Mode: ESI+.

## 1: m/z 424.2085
# very strong [over 60%]
136.0757, 265.1185 [C13H17N2O4+]
# strong [25 to 60%]
243.1341 [C11H19N2O4+], 293.1133 [C14H17N2O5+]
# medium [5 to 25%]
197.1285 [C10H17N2O2+], 202.0863 [C12H12NO2+], 213.1235 [C10H17N2O3+], 266.1219
# weak [up to 5%]
102.0550, 132.1020 [C6H14NO2+], 137.0790, 247.1079 [C13H15N2O3+], 294.1168, 326.1211
Assignment: [M+H]+ of C20H29N3O7; a weak lead is Tyr-Leu-Glu, CC(C)CC(NC(=O)C(N)Cc1ccc(O)cc1)C(=O)NC(CCC(=O)O)C(=O)O or something close to it. Confidence 0.51. Retention time: 2.5 min.

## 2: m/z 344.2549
# very strong [over 60%]
199.1806 [C11H23N2O+]
# medium [5 to 25%]
200.1841, 227.1757 [C12H23N2O2+], 230.1586, 231.1706 [C11H23N2O3+]
# weak [up to 5%]
229.1550
Assignment: [M+H]+ of C17H33N3O4; a weak lead is Ile-Leu-Val, CCC(C)C(N)C(=O)NC(CC(C)C)C(=O)NC(C(=O)O)C(C)C or something close to it. Confidence 0.51. Retention time: 2.5 min.
Chance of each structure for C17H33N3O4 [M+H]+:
0.05 Leu-Leu-Val, CC(C)CC(N)C(=O)NC(CC(C)C)C(=O)NC(C(=O)O)C(C)C
0.05 Ile-Ile-Val, CCC(C)C(N)C(=O)NC(C(=O)NC(C(=O)O)C(C)C)C(C)CC
0.04 Ile-Leu-Val, CCC(C)C(N)C(=O)NC(CC(C)C)C(=O)NC(C(=O)O)C(C)C
0.03 Leu-Ile-Val, CCC(C)C(NC(=O)C(N)CC(C)C)C(=O)NC(C(=O)O)C(C)C
0.83 other

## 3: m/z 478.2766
# very strong [over 60%]
213.1600 [C11H21N2O2+], 241.1550 [C12H21N2O3+]
# strong [25 to 60%]
114.0915 [C6H12NO+], 129.1024
# medium [5 to 25%]
110.0714 [C5H8N3+], 116.0707 [C5H10NO2+], 120.0809, 136.0759, 171.1493 [C9H19N2O+], 195.1494 [C11H19N2O+], 198.1127 [C10H16NO3+], 199.1443 [C10H19N2O2+], 214.1634, 216.1234 [C10H18NO4+], 217.1551 [C10H21N2O3+], 223.1444 [C12H19N2O2+], 223.1557, 225.1237 [C11H17N2O3+], 229.1550 [C11H21N2O3+], 235.1445 [C13H19N2O2+], 249.1602 [C14H21N2O2+], 251.1506, 259.0817 [C11H15O7+], 263.1393, 267.1342, 275.1394, 277.1184, 277.1547, 295.1290, 297.1812 [C15H25N2O4+], 358.2339 [C17H32N3O5+], 364.1875 [C18H26N3O5+], 394.2341 [C20H32N3O5+ (loss of CH8O4)], 406.2345 [C21H32N3O5+ (loss of H8O4)], 424.2450 [C21H34N3O6+ (loss of 3 H2O)], 432.2134
Assignment: Tentative composition C21H40N3O9+. Confidence 0.52. Retention time: 2.5 min.

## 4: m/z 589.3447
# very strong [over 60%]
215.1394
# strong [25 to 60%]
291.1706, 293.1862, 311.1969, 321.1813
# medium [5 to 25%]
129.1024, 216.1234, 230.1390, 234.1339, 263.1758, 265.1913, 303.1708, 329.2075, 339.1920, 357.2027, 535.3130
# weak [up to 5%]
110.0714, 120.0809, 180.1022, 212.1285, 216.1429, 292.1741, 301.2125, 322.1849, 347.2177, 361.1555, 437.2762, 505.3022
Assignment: Candidate ion formulas, none certain: C27H49N4O10+ 0.18. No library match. Retention time: 2.5 min.

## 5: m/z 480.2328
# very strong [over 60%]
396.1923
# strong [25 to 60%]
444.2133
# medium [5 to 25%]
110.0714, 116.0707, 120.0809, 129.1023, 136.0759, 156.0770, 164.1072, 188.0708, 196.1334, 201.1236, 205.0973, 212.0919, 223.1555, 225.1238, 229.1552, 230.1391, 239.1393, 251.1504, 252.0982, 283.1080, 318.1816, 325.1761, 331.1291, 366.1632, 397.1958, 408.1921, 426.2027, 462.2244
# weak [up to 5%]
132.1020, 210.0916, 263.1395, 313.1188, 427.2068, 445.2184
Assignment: Mass differences fit 2 H2O to 444.2133, 3 H2O to 426.2027. Low-mass fragments fit 164.1072 C10H14NO+, 156.0770 C6H10N3O2+, 116.0707 C5H10NO2+, 110.0714 C5H8N3+. Commonly read as 110.0714 (histidine immonium), though other structures fit. No formula scored well. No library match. Retention time: 2.5 min.

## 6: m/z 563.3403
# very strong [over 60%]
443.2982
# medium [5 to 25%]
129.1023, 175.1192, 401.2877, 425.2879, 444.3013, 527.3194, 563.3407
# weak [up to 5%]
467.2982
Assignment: Mass differences fit 2 H2O to 527.3194. No formula scored well. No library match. Retention time: 2.5 min.

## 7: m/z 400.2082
# very strong [over 60%]
241.1549 [C12H21N2O3+]
# strong [25 to 60%]
142.0864 [C7H12NO2+], 195.1493 [C11H19N2O+], 212.0920 [C10H14NO4+], 229.1550 [C11H21N2O3+]
# medium [5 to 25%]
110.0714 [C5H8N3+], 116.0708 [C5H10NO2+], 120.0809, 129.1023, 132.1021 [C6H14NO2+], 136.0759, 143.1181 [C7H15N2O+], 147.1131 [C6H15N2O2+], 175.1192, 179.1180 [C10H15N2O+], 180.1021 [C10H14NO2+], 184.0972 [C9H14NO3+], 185.1288 [C9H17N2O2+], 186.0763 [C8H12NO4+], 189.1235 [C8H17N2O3+], 197.1287 [C10H17N2O2+], 207.1131 [C11H15N2O2+], 215.1394 [C10H19N2O3+], 224.0921 [C11H14NO4+], 225.1237 [C11H17N2O3+], 226.1079 [C11H16NO4+], 242.1587, 243.1344 [C11H19N2O4+], 244.1659 [C11H22N3O3+], 269.1131 [C12H17N2O5+], 292.2024 [C16H26N3O2+], 321.1818 [C17H25N2O4+ (loss of CH5NO3)], 338.2076 [C17H28N3O4+ (loss of CH2O3)], 339.1917 [C17H27N2O5+ (loss of CH3NO2)], 356.2184 [C17H30N3O5+ (loss of CO2)], 400.2083 [C18H30N3O7+ (precursor)]
Assignment: Likely formula C18H29N3O7 ([M+H]+, ion C18H30N3O7+). A better scan would help confirm this. Confidence 0.89. Retention time: 2.5 min.

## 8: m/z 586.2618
# very strong [over 60%]
178.0865 [C10H12NO2+], 291.1707 [C16H23N2O3+]
# strong [25 to 60%]
136.0759, 249.1601 [C14H21N2O2+], 261.1449 [C11H21N2O5+], 277.1550 [C15H21N2O3+], 319.1656 [C17H23N2O4+]
# medium [5 to 25%]
129.1023, 148.0606 [C5H10NO4+], 212.1285 [C11H18NO3+], 245.1652 [C15H21N2O+], 262.1077 [C14H16NO4+], 273.1601 [C16H21N2O2+], 280.1184 [C14H18NO5+], 292.1741, 301.1550 [C17H21N2O3+], 327.1707 [C19H23N2O3+], 355.1657, 357.1815 [C20H25N2O4+], 375.1919 [C20H27N2O5+], 502.2187 [C25H32N3O8+ (loss of CH8O4)]
# weak [up to 5%]
110.0715, 179.0898, 229.1551, 250.1638, 303.1555, 339.1544 [C16H23N2O6+], 343.1294, 466.2191 [C22H32N3O8+], 503.2864
Assignment: Tentative composition C26H40N3O12+. Confidence 0.55. Retention time: 2.5 min.

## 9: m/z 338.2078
# very strong [over 60%]
167.1545 [C10H19N2+], 195.1493 [C11H19N2O+], 223.1443 [C12H19N2O2+]
# medium [5 to 25%]
128.0707 [C6H10NO2+], 144.1020 [C7H14NO2+], 168.1577, 224.1479, 241.1548 [C12H21N2O3+ (loss of C5H7NO)], 338.2077 [C17H28N3O4+ (precursor)]
# weak [up to 5%]
196.1528
Assignment: Likely formula C17H27N3O4 ([M+H]+, ion C17H28N3O4+). Likely class: Carboxylic acids and derivatives. Confidence 0.89. Retention time: 2.5 min.

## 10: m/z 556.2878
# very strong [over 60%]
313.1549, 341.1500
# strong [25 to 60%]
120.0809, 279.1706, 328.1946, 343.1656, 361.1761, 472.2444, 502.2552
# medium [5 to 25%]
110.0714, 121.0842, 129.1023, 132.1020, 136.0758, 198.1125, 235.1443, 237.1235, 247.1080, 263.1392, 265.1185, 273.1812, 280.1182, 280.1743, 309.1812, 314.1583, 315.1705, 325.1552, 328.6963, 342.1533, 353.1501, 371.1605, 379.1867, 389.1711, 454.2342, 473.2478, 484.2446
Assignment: Mass differences fit 3 H2O to 502.2552. Low-mass fragments fit 132.1020 C6H14NO2+, 110.0714 C5H8N3+. No formula scored well. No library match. Retention time: 2.5 min.

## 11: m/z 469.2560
# very strong [over 60%]
469.2564 [C24H33N6O4+ (precursor)]
# strong [25 to 60%]
129.1023, 322.1878 [C15H24N5O3+]
# medium [5 to 25%]
157.1086 [C6H13N4O+], 217.1339 [C13H17N2O+], 259.1557 [C14H19N4O+], 260.1973 [C12H26N3O3+], 304.1772 [C15H22N5O2+], 305.1613 [C15H21N4O3+], 452.2298 [C24H30N5O4+ (loss of NH3)]
# weak [up to 5%]
110.0714 [C5H8N3+], 112.0870 [C5H10N3+], 115.0867 [C5H11N2O+], 120.0809, 140.0820 [C6H10N3O+], 147.1129 [C6H15N2O2+], 156.0770, 166.0864, 175.1191 [C6H15N4O2+], 229.1551, 243.1703, 244.1447 [C14H18N3O+], 245.1287 [C14H17N2O2+], 249.1232, 256.0819, 276.1823 [C14H22N5O+], 287.1505 [C15H19N4O2+], 313.1220, 313.1548 [C18H21N2O3+], 323.1911, 339.2035 [C16H27N4O4+], 357.2135, 410.2080, 452.2817, 453.2334
Assignment: [M+H]+ of C24H32N6O4; a weak lead is Arg-Phe-Phe, NC(N)=NCCCC(N)C(=O)NC(Cc1ccccc1)C(=O)NC(Cc1ccccc1)C(=O)O or something close to it. Likely class: Polypeptides. Confidence 0.52. Retention time: 2.5 min.
Chance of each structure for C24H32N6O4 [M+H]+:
0.39 Arg-Phe-Phe, NC(N)=NCCCC(N)C(=O)NC(Cc1ccccc1)C(=O)NC(Cc1ccccc1)C(=O)O
0.05 Phe-Arg-Phe, NC(N)=NCCCC(NC(=O)C(N)Cc1ccccc1)C(=O)NC(Cc1ccccc1)C(=O)O
0.56 other

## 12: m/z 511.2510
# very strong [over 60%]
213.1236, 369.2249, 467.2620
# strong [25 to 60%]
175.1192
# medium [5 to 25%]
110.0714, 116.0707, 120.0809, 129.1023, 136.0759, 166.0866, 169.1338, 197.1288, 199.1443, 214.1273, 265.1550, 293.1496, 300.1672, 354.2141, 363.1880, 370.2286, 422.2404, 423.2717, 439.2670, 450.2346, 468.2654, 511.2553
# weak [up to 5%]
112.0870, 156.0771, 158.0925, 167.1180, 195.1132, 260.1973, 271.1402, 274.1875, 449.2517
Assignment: Mass differences fit CO2 to 467.2620. Low-mass fragments fit 169.1338 C9H17N2O+, 116.0707 C5H10NO2+, 110.0714 C5H8N3+. Candidate ion formulas, none certain: C22H35N6O8+ 0.20. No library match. Retention time: 2.6 min.

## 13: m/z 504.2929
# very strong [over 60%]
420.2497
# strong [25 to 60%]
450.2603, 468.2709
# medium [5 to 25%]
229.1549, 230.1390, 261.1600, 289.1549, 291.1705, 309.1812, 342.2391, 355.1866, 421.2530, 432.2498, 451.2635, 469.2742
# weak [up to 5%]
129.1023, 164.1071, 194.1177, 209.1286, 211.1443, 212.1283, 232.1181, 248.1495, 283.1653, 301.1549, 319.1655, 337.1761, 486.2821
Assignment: Mass differences fit 2 H2O to 468.2709, 3 H2O to 450.2603. No formula scored well. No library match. Retention time: 2.6 min.

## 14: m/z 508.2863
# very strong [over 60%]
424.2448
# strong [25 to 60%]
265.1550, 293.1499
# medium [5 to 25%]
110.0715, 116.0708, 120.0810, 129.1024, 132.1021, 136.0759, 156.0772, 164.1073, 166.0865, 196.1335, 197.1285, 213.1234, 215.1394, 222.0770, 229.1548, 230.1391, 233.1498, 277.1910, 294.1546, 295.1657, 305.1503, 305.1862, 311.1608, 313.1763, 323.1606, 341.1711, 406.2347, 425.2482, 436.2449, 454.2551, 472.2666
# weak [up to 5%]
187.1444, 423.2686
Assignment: Mass differences fit 2 H2O to 472.2666, 3 H2O to 454.2551. Low-mass fragments fit 164.1073 C10H14NO+, 156.0772 C6H10N3O2+, 132.1021 C6H14NO2+, 116.0708 C5H10NO2+, 110.0715 C5H8N3+. Commonly read as 110.0715 (histidine immonium), though other structures fit. No formula scored well. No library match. Retention time: 2.6 min.

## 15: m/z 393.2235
# very strong [over 60%]
128.1071 [C7H14NO+], 273.1812 [C13H25N2O4+]
# strong [25 to 60%]
184.0970 [C9H14NO3+], 212.0919 [C10H14NO4+], 309.1812 [C16H25N2O4+ (loss of CH8O4)]
# medium [5 to 25%]
114.0915 [C6H12NO+], 227.1757 [C12H23N2O2+], 231.1706 [C11H23N2O3+], 274.1847, 357.2025 [C17H29N2O6+ (loss of 2 H2O)], 375.1555
# weak [up to 5%]
116.0707 [C5H10NO2+], 129.1103, 136.0758, 160.0970 [C7H14NO3+], 230.1391, 255.1706 [C13H23N2O3+], 339.1919
Assignment: Tentative composition C17H33N2O8+. Confidence 0.55. Retention time: 2.6 min.

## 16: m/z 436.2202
# very strong [over 60%]
213.1236 [C10H17N2O3+], 289.1510 [C11H21N4O5+], 322.1879 [C15H24N5O3+], 436.2200 [C20H30N5O6+ (precursor)]
# strong [25 to 60%]
110.0714 [C5H8N3+], 116.0707 [C5H10NO2+], 120.0809, 129.1023, 175.1192 [C6H15N4O2+], 223.1446 [C12H19N2O2+], 225.1236 [C11H17N2O3+]
# medium [5 to 25%]
102.0551 [C4H8NO2+], 128.0707 [C6H10NO2+], 130.0500 [C5H8NO3+], 132.1021 [C6H14NO2+], 136.0759, 156.0768 [C6H10N3O2+], 166.0865 [C9H12NO2+], 167.1545 [C10H19N2+], 189.0760 [C8H13O5+], 195.1492 [C11H19N2O+], 197.1288 [C10H17N2O2+], 211.1081 [C10H15N2O3+], 214.1273, 226.1273, 227.1394 [C11H19N2O3+], 236.1033 [C11H14N3O3+], 263.1394 [C14H19N2O3+], 271.1402 [C11H19N4O4+], 276.0874 [C14H14NO5+], 279.1343 [C14H19N2O4+], 305.1613 [C15H21N4O3+], 323.1913, 343.1325, 406.1990, 431.2302
Assignment: Likely formula C20H29N5O6 ([M+H]+, ion C20H30N5O6+). Confidence 0.89. Retention time: 2.6 min.

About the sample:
Organism or sample type: Viridibacillus sp. OK051
MS platform: Q Exactive
Medium: R2A
Strain: Viridibacillus sp. OK051
Method: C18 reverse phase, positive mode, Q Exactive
Material: culture supernatant
Extract: methanol-water (1:1)
Study: Populus trees 153 microbial isolates
Keywords: Populus tree, Plant-microbiome
